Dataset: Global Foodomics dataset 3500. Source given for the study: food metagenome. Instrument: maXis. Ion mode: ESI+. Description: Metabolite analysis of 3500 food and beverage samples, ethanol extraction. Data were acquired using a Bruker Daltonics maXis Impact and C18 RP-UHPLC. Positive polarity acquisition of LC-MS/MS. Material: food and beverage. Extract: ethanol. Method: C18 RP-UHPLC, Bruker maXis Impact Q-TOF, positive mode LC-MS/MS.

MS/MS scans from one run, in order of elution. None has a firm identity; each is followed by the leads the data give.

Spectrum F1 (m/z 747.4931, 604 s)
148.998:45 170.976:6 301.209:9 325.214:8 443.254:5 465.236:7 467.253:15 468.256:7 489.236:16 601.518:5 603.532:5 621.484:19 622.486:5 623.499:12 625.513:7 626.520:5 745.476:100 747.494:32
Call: Fragment formulas: 623.499 C39H68NaO4+, 489.236 C25H39NaO6P+, 467.253 C23H41NaO6P+, 465.236 C23H39NaO6P+, 148.998 C2H7NaO4P+. Composition C41H73NaO8P+; not identified further. Class: Glycerophospholipids.

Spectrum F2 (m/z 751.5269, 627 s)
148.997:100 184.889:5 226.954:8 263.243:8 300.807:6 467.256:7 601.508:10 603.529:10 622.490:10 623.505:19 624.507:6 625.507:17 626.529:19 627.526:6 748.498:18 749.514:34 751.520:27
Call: C41H77NaO8P+; most likely C41H77O8P as [M+Na]+. No structure assigned. Class: Glycerophospholipids.
Ranked candidates for C41H77O8P [M+Na]+: CCCCCCCCC=CCCCCCCCC(=O)OCC(COP(=O)(O)OCC)OC(=O)CCCCCCCC=CCCCCCCCC (30%); CCCCCCCCC=CCCCCCCCC(=O)OCC(COP(=O)(OC)OC)OC(=O)CCCCCCCC=CCCCCCCCC (7%); not listed (63%)

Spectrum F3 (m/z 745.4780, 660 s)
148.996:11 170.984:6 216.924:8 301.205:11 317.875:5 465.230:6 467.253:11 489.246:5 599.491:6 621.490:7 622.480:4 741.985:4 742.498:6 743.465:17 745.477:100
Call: Composition C41H71NaO8P+; not identified further. This scan alone may not settle the call.

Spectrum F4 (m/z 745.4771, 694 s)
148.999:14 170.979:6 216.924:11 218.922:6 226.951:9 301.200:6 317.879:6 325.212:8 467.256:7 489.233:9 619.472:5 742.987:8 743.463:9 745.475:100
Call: Composition C41H71NaO8P+; not identified further. This scan alone may not settle the call.

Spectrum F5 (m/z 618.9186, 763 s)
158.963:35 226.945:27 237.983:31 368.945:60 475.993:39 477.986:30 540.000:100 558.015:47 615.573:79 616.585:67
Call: Reads as inorganic or metal-containing ion.
